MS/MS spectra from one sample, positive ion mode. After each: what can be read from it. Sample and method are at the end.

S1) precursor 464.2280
{"mass": [234.1205, 233.1171, 215.1066, 205.1226, 203.1067, 200.0834, 189.0903, 188.0834, 184.0883, 174.1039, 173.0602, 172.0883, 169.0647, 167.0703, 159.0808, 151.0755, 123.0444], "relInt": [39, 1000, 117, 60, 217, 29, 37, 167, 52, 44, 31, 59, 23, 41, 26, 48, 22], "ann": ["", "C14H17O3+", "C14H15O2+", "C13H17O2+", "C13H15O2+", "", "", "C12H12O2+•", "", "", "", "", "", "C9H11O3+", "", "C9H11O2+", ""]}
Annotation: Likely formula C24H30O8 ([M+NH4]+, ion C24H34NO8+). Collision energy 27.5.

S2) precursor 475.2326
{"mass": [415.2112, 355.1900, 340.1666, 217.1222, 203.1065, 202.0987, 191.1066, 189.0909, 188.0831, 181.0858, 177.0910, 166.0624, 165.0910, 151.0753, 150.0675, 147.0804, 137.0598, 136.0519, 135.0441, 108.0575, 107.0495, 91.0547], "relInt": [45, 102, 155, 92, 52, 30, 31, 48, 41, 144, 61, 42, 126, 1000, 34, 33, 39, 127, 34, 30, 71, 47], "ann": ["C24H31O6+ loss of C2H4O2", "C22H27O4+", "C21H24O4+•", "C14H17O2+", "C13H15O2+", "", "", "C12H13O2+", "", "C10H13O3+", "C11H13O2+", "", "C10H13O2+", "C9H11O2+", "", "", "", "C8H8O2+•", "", "", "C7H7O+", "C7H7+"]}
Annotation: [M+H]+ of C26H34O8; best candidate, uncertain: COc1ccc(CC(COC(C)=O)C(COC(C)=O)Cc2ccc(OC)c(OC)c2)cc1OC. Class: Dibenzylbutane lignans. Collision energy 27.5.
Candidates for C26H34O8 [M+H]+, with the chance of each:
- COc1ccc(CC(COC(C)=O)C(COC(C)=O)Cc2ccc(OC)c(OC)c2)cc1OC (0.65)
- not listed (0.35)

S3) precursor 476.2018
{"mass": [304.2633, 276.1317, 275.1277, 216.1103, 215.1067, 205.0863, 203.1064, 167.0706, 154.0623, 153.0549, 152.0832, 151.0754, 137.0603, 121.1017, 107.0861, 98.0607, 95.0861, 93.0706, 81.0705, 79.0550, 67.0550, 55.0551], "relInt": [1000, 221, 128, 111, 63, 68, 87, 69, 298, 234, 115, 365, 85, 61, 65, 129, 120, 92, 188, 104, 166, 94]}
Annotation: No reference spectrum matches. Formula: undetermined. Fragments with one fitting formula: 167.0706 C9H11O3+, 153.0549 C8H9O3+, 137.0603 C8H9O2+, 121.1017 C9H13+, 107.0861 C8H11+, 95.0861 C7H11+. Collision energy 27.5.

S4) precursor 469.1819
{"mass": [451.1710, 433.1601, 415.1501, 397.1395, 349.1392, 331.1288, 325.1393, 307.1286, 289.1178, 191.0814, 175.0866, 173.0710, 147.0916, 147.0441, 145.0762, 109.0288, 99.0445, 83.0498, 81.0342, 71.0499, 69.0343, 53.0395], "relInt": [112, 122, 106, 48, 68, 88, 308, 320, 81, 1000, 108, 90, 78, 30, 36, 87, 115, 45, 243, 42, 99, 37], "ann": ["C21H27N2O9+ loss of H2O", "C21H25N2O8+ loss of 2 H2O", "C21H23N2O7+ loss of 3 H2O", "C21H21N2O6+ loss of H8O4", "C17H21N2O6+", "C17H19N2O5+", "C15H21N2O6+", "C15H19N2O5+", "C15H17N2O4+", "C10H11N2O2+", "C10H11N2O+", "C10H9N2O+", "C9H11N2+", "", "", "C6H5O2+", "C5H7O2+", "C5H7O+", "C5H5O+", "C4H7O+", "C4H5O+", ""]}
Annotation: Ion formula probably C21H29N2O10+. Collision energy 27.5.

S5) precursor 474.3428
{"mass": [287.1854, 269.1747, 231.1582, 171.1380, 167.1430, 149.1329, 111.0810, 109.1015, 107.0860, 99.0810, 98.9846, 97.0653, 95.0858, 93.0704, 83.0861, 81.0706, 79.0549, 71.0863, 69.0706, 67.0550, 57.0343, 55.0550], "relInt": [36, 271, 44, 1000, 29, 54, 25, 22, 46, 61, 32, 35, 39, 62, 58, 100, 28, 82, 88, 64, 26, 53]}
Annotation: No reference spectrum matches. Candidate ion formulas, none certain: C25H48NO7+ (62% of fragment height). If C25H48NO7+: fragment formulas: 269.1747 C15H25O4+, 171.1380 C10H19O2+, 149.1329 C11H17+, 107.0860 C8H11+, 99.0810 C6H11O+, 93.0704 C7H9+, 83.0861 C6H11+, 81.0706 C6H9+, 71.0863 C5H11+, 69.0706 C5H9+, 67.0550 C5H7+, 55.0550 C4H7+. Collision energy 27.5.

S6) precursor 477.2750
{"mass": [477.2767, 348.2177, 330.2082, 291.2170, 290.2111, 272.2008, 188.0705, 170.0602, 146.0962, 146.0600, 144.0808, 143.0735, 142.0657, 132.0806, 118.0654, 117.0706, 115.0548, 91.0551], "relInt": [872, 21, 28, 30, 1000, 465, 371, 59, 52, 713, 170, 22, 36, 63, 425, 23, 23, 31], "ann": ["precursor", "", "", "", "C18H28NO2+", "C18H26NO+", "C11H10NO2+", "C11H8NO+", "C10H12N+", "C9H8NO+", "C10H10N+", "", "", "C9H10N+", "C8H8N+", "", "", ""]}
Annotation: Ion formula probably C29H37N2O4+. Collision energy 27.5.

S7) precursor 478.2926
{"mass": [337.2726, 307.2820, 306.2789, 98.0605, 95.0861, 83.0862, 81.0705, 69.0707, 67.0550, 62.0608, 55.0551], "relInt": [24, 28, 1000, 104, 38, 21, 56, 55, 67, 26, 47], "ann": ["", "", "C20H36NO+", "C5H8NO+", "", "", "C6H9+", "C5H9+", "C5H7+", "", "C4H7+"]}
Annotation: [M+H]+ of C23H44NO7P; probably GP-NAE 18:2, CCCCCC=CCC=CCCCCCCCC(=O)NCCOP(=O)(O)OCC(O)CO or a near isomer. Class: Glycerophospholipids. Collision energy 27.5.
Candidates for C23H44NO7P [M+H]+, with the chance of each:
- GP-NAE 18:2, CCCCCC=CCC=CCCCCCCCC(=O)NCCOP(=O)(O)OCC(O)CO (0.74)
- not listed (0.26)

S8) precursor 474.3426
{"mass": [439.3055, 341.2317, 267.1950, 249.1847, 243.1951, 225.1850, 173.1173, 149.1326, 109.1014, 107.0858, 99.0808, 99.0446, 97.0652, 95.0862, 93.0704, 83.0861, 81.0706, 71.0863, 69.0706, 67.0550, 57.0344, 55.0551], "relInt": [589, 302, 164, 140, 179, 415, 1000, 149, 100, 132, 325, 215, 104, 171, 144, 158, 228, 302, 132, 244, 237, 110], "ann": ["C25H43O6+ loss of H2O + NH3", "C19H33O5+", "C16H27O3+", "C16H25O2+", "C14H27O3+", "C14H25O2+", "C9H17O3+", "C11H17+", "C8H13+", "C8H11+", "C6H11O+", "C5H7O2+", "C6H9O+", "C7H11+", "C7H9+", "C6H11+", "C6H9+", "C5H11+", "C5H9+", "C5H7+", "C3H5O+", "C4H7+"]}
Annotation: Ion formula probably C25H48NO7+. Collision energy 27.5.

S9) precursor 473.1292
{"mass": [341.0869, 179.0339, 151.0389, 136.0754, 133.0287, 123.0443, 97.0289, 87.0449, 86.0970, 85.0290, 70.0659, 69.0343], "relInt": [110, 1000, 30, 27, 55, 71, 24, 22, 33, 32, 33, 32], "ann": ["C15H17O9+", "C9H7O4+", "", "", "C8H5O2+", "C7H7O2+", "", "", "", "", "", ""]}
Annotation: Tentatively O=c1ccc2cc(OC3OC(COC4OCC(O)(CO)C4O)C(O)C(O)C3O)c(O)cc2o1 or a related isomer (C20H24O13, [M+H]+). Class: Coumarins and derivatives. Collision energy 27.5.
Candidates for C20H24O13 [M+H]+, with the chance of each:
- O=c1ccc2cc(OC3OC(COC4OCC(O)(CO)C4O)C(O)C(O)C3O)c(O)cc2o1 (0.09)
- O=c1ccc2cc(O)c(OC3OC(COC4OCC(O)(CO)C4O)C(O)C(O)C3O)cc2o1 (0.05)
- not listed (0.86)

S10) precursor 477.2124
{"mass": [357.1696, 325.1434, 293.1172, 233.1174, 203.1067, 201.0913, 189.0910, 187.0754, 175.0755, 167.0704, 163.0755, 151.0754, 143.0493, 137.0598, 131.0493, 123.0444, 122.0365, 115.0545, 107.0496, 103.0547, 91.0548, 79.0549], "relInt": [121, 237, 106, 81, 150, 59, 64, 133, 273, 669, 448, 421, 58, 1000, 171, 57, 107, 69, 83, 127, 54, 53], "ann": ["C21H25O5+", "C20H21O4+", "", "C14H17O3+", "C13H15O2+", "C13H13O2+", "C12H13O2+", "C12H11O2+", "C11H11O2+", "C9H11O3+", "C10H11O2+", "C9H11O2+", "C10H7O+", "C8H9O2+", "C9H7O+", "C7H7O2+", "C7H6O2+•", "C9H7+", "C7H7O+", "C8H7+", "C7H7+", "C6H7+"]}
Annotation: Likely formula C25H32O9 ([M+H]+, ion C25H33O9+). Collision energy 27.5.

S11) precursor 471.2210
{"mass": [471.2213, 335.0951, 333.0794, 145.0499, 133.1018, 129.0549, 127.0394, 109.1016, 107.0861, 101.0605, 97.0290, 85.0291, 83.0499, 81.0707, 81.0343, 75.0448, 73.0292, 71.0499, 69.0344, 67.0551, 57.0344, 55.0551], "relInt": [1000, 224, 385, 59, 22, 16, 30, 19, 18, 22, 29, 121, 22, 26, 17, 92, 16, 20, 34, 22, 23, 23], "ann": ["precursor", "C11H20NaO10+", "C11H18NaO10+", "C6H9O4+", "C10H13+", "C6H9O3+", "C6H7O3+", "C8H13+", "C8H11+", "C5H9O2+", "C5H5O2+", "C4H5O2+", "C5H7O+", "C6H9+", "C5H5O+", "C3H7O2+", "C3H5O2+", "C4H7O+", "C4H5O+", "C5H7+", "C3H5O+", "C4H7+"]}
Annotation: Ion formula probably C21H36NaO10+. Collision energy 27.5.
Candidates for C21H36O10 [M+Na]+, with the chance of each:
- C=CC(C)(CCC=C(C)C)OC1OC(COC2OC(CO)C(O)C2O)C(O)C(O)C1O (0.12)
- Linalyl beta-vicianoside, C=CC(C)(CCC=C(C)C)OC1OC(COC2OCC(O)C(O)C2O)C(O)C(O)C1O (0.07)
- not listed (0.81)

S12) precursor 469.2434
{"mass": [469.2442, 203.1796, 159.1168, 147.1169, 145.1012, 135.1169, 133.1012, 127.1119, 127.0392, 121.1014, 119.0857, 109.1015, 107.0859, 105.0703, 95.0860, 93.0704, 87.0084, 85.0290, 81.0706, 81.0341, 69.0343, 67.0550], "relInt": [356, 344, 513, 389, 486, 454, 473, 361, 358, 616, 820, 680, 603, 730, 865, 648, 334, 650, 1000, 376, 536, 376], "ann": ["precursor", "C15H23+", "C12H15+", "C11H15+", "C11H13+", "C10H15+", "C10H13+", "C8H15O+", "C6H7O3+", "C9H13+", "C9H11+", "C8H13+", "C8H11+", "C8H9+", "C7H11+", "C7H9+", "C3H3O3+", "C4H5O2+", "C6H9+", "C5H5O+", "C4H5O+", "C5H7+"]}
Annotation: Likely formula C24H36O9 ([M+H]+, ion C24H37O9+). Collision energy 27.5.

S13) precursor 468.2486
{"mass": [468.2493, 451.1704, 433.1605, 415.1487, 325.1388, 322.2122, 307.1286, 292.2017, 253.1432, 248.1284, 235.1333, 234.1124, 204.1020, 191.0815, 177.0546, 147.0440, 145.0284, 119.0495, 117.0338, 91.0547, 81.0342, 72.0815], "relInt": [1000, 45, 51, 34, 131, 52, 86, 41, 88, 38, 47, 144, 445, 290, 586, 650, 410, 109, 117, 42, 76, 71], "ann": ["precursor", "", "", "", "", "C17H28N3O3+", "C15H19N2O5+", "C16H26N3O2+", "C14H21O4+", "C14H18NO3+", "C14H19O3+", "C13H16NO3+", "C12H14NO2+", "C10H11N2O2+", "C10H9O3+", "C9H7O2+", "C9H5O2+", "C8H7O+", "C8H5O+", "C7H7+", "C5H5O+", "C4H10N+"]}
Annotation: Tentatively COc1cc(C=CC(=O)NCCCNCCCCNC(=O)C=Cc2ccc(O)cc2)ccc1O or a related isomer (C26H33N3O5, [M+H]+). Collision energy 27.5.
Candidates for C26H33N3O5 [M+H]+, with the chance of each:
- COc1cc(C=CC(=O)N(CCCCN)CCCNC(=O)C=Cc2ccc(O)cc2)ccc1O (0.18)
- COc1cc(C=CC(=O)NCCCN(CCCCN)C(=O)C=Cc2ccc(O)cc2)ccc1O (0.10)
- COc1cc(C=CC(=O)NCCCCNCCCNC(=O)C=Cc2ccc(O)cc2)ccc1O (0.04)
- COc1cc(C=CC(=O)NCCCNCCCCNC(=O)C=Cc2ccc(O)cc2)ccc1O (0.04)
- not listed (0.64)

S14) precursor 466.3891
{"mass": [466.3881, 448.3777, 406.3678, 301.2891, 130.0863, 109.1016, 95.0859, 81.0704, 70.0659, 67.0550], "relInt": [112, 61, 31, 22, 771, 31, 43, 61, 1000, 58], "ann": ["precursor", "C28H50NO3+ loss of H2O", "", "", "C6H12NO2+", "", "C7H11+", "C6H9+", "C4H8N+", "C5H7+"]}
Annotation: Likely formula C28H51NO4 ([M+H]+, ion C28H52NO4+). Class: Carboxylic acids and derivatives. Collision energy 27.5.

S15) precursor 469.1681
{"mass": [469.1678, 439.1572, 438.1499, 322.2115, 275.0896, 259.0979, 259.0785, 232.0706, 217.0474, 215.0698, 209.0272, 203.0527, 201.0367, 185.0422, 113.0212, 112.0135, 110.0715, 109.1015, 97.0653, 95.0107, 85.0290, 70.0659], "relInt": [1000, 19, 18, 12, 15, 15, 21, 180, 20, 11, 12, 11, 18, 44, 38, 17, 24, 12, 12, 28, 11, 16], "ann": ["precursor", "C19H28NaO10+ loss of CH2O", "C19H27NaO10+•", "", "C13H16NaO5+", "", "C9H16NaO7+", "C11H13NaO4+•", "C10H10NaO4+", "C13H11O3+", "C4H10NaO8+", "C6H12NaO6+", "C6H10NaO6+", "C6H10NaO5+", "C3H6NaO3+", "", "", "C8H13+", "C6H9O+", "C3H4NaO2+", "C4H5O2+", ""]}
Annotation: Tentatively COc1cc(C=CCO)cc(OC)c1OC(CO)COC1OC(CO)C(O)C(O)C1O or a related isomer (C20H30O11, [M+Na]+). Class: Organooxygen compounds. Collision energy 27.5.
Candidates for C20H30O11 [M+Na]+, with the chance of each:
- COc1cc(C=CCO)cc(OC)c1OC(CO)COC1OC(CO)C(O)C(O)C1O (0.61)
- not listed (0.39)

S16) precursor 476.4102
{"mass": [476.4095, 416.3897, 130.0864, 81.0705, 70.0659, 67.0549], "relInt": [301, 32, 867, 31, 1000, 25], "ann": ["precursor", "", "C6H12NO2+", "", "C4H8N+", ""]}
Annotation: Likely formula C30H53NO3 ([M+H]+, ion C30H54NO3+). Collision energy 27.5.

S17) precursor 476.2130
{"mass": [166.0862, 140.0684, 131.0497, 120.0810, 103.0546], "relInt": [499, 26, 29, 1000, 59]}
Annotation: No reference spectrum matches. Formula: undetermined. Fragments with one fitting formula: 120.0810 C8H10N+, 103.0546 C8H7+. Collision energy 27.5.

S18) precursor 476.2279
{"mass": [339.1590, 309.1468, 217.1223, 203.1064, 201.0911, 189.0906, 187.0756, 177.0910, 173.0598, 171.0811, 165.0909, 163.0753, 151.0754, 149.0597, 146.0725, 136.0524, 135.0441, 133.0650, 131.0492, 121.0650, 107.0496, 91.0547], "relInt": [373, 66, 64, 93, 127, 60, 64, 269, 42, 51, 136, 119, 1000, 70, 45, 69, 847, 112, 45, 71, 70, 41], "ann": ["C21H23O4+", "", "C14H17O2+", "C13H15O2+", "C13H13O2+", "C12H13O2+", "C12H11O2+", "C11H13O2+", "C11H9O2+", "C12H11O+", "C10H13O2+", "C10H11O2+", "C9H11O2+", "C9H9O2+", "", "", "C8H7O2+", "C9H9O+", "C9H7O+", "C8H9O+", "C7H7O+", "C7H7+"]}
Annotation: [M+NH4]+ of C25H30O8; best candidate, uncertain: COc1ccc(CC(COC(C)=O)C(COC(C)=O)Cc2ccc3c(c2)OCO3)cc1OC. Class: Dibenzylbutane lignans. Collision energy 27.5.
Candidates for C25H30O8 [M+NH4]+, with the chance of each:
- COc1ccc(CC(COC(C)=O)C(COC(C)=O)Cc2ccc3c(c2)OCO3)cc1OC (0.60)
- not listed (0.40)

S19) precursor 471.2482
{"mass": [471.2482, 453.2378, 439.2218, 377.2673, 359.2553, 337.2737, 209.0191, 134.9818, 121.1011, 119.0858, 109.1016, 107.0858, 105.0703, 95.0861, 93.0704, 83.0862, 81.0705, 79.0549, 69.0706, 67.0550, 57.0345, 55.0551], "relInt": [1000, 24, 16, 26, 36, 117, 30, 382, 15, 16, 32, 24, 16, 86, 27, 33, 125, 30, 67, 122, 32, 58], "ann": ["precursor", "C22H39NaO6P+ loss of H2O", "C21H37NaO6P+ loss of CH4O", "C21H38NaO4+ loss of CH3O3P", "C21H36NaO3+", "C21H37O3+", "C4H11NaO6P+", "CH5NaO4P+", "", "C9H11+", "C8H13+", "C8H11+", "C8H9+", "C7H11+", "C7H9+", "C6H11+", "C6H9+", "C6H7+", "C5H9+", "C5H7+", "C3H5O+", "C4H7+"]}
Annotation: Tentatively CCCCCC=CCC=CCCCCCCCC(=O)OCC(O)COP(=O)(O)OC or a related isomer (C22H41O7P, [M+Na]+). Class: Glycerophospholipids. Collision energy 27.5.
Candidates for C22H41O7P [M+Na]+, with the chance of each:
- CCCCCC=CCC=CCCCCCCCC(=O)OCC(O)COP(=O)(O)OC (0.57)
- CCCCCC=CCC=CCCCCCCCC(=O)OC(CO)COP(=O)(O)OC (in silico) (0.04)
- not listed (0.39)

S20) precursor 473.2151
{"mass": [473.2139, 458.1918, 237.0610, 223.0461, 220.0580, 219.0503, 189.0524, 151.0752], "relInt": [1000, 19, 15, 7, 6, 12, 25, 26], "ann": ["precursor", "C23H31NaO8+•", "C8H13O8+", "C7H11O8+", "", "C8H11O7+", "C9H10NaO3+", "C9H11O2+"]}
Annotation: Ion formula probably C24H34NaO8+. Collision energy 27.5.

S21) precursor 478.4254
{"mass": [478.4256, 130.0864, 70.0659], "relInt": [232, 644, 1000], "ann": ["precursor", "C6H12NO2+", "C4H8N+"]}
Annotation: Ion formula probably C30H56NO3+. Collision energy 27.5.

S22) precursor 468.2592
{"mass": [433.2224, 415.2117, 400.1882, 384.1906, 383.1860, 251.1280, 247.1329, 233.1177, 216.1145, 207.1017, 195.1016, 193.0861, 191.1060, 181.0859, 177.0908, 176.0833, 167.0706, 166.0625, 151.0755, 148.0519, 137.0599, 136.0518], "relInt": [127, 165, 57, 30, 32, 49, 40, 48, 28, 72, 58, 55, 29, 1000, 57, 28, 27, 113, 45, 127, 34, 35], "ann": ["C24H33O7+ loss of H2O + NH3", "C24H31O6+ loss of 2 H2O + NH3", "", "", "", "C14H19O4+", "C15H19O3+", "C14H17O3+", "", "C12H15O3+", "C11H15O3+", "C11H13O3+", "", "C10H13O3+", "C11H13O2+", "", "", "C9H10O3+•", "C9H11O2+", "C9H8O2+•", "", ""]}
Annotation: Likely formula C24H34O8 ([M+NH4]+, ion C24H38NO8+). Collision energy 27.5.
Candidates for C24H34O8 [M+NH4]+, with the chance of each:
- 2,3-bis[(3,4,5-trimethoxyphenyl)methyl]butane-1,4-diol, COc1cc(CC(CO)C(CO)Cc2cc(OC)c(OC)c(OC)c2)cc(OC)c1OC (0.16)
- 2,3-dimethyl-1,4-bis(3,4,5-trimethoxyphenyl)butane-2,3-diol, COc1cc(CC(C)(O)C(C)(O)Cc2cc(OC)c(OC)c(OC)c2)cc(OC)c1OC (0.04)
- not listed (0.80)

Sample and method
Study organism: Rostellularia procumbens
Instrument: Q Exactive
Study: Reference metabolome of Rostellularia procumbens, several tissues, redundant spectra removed
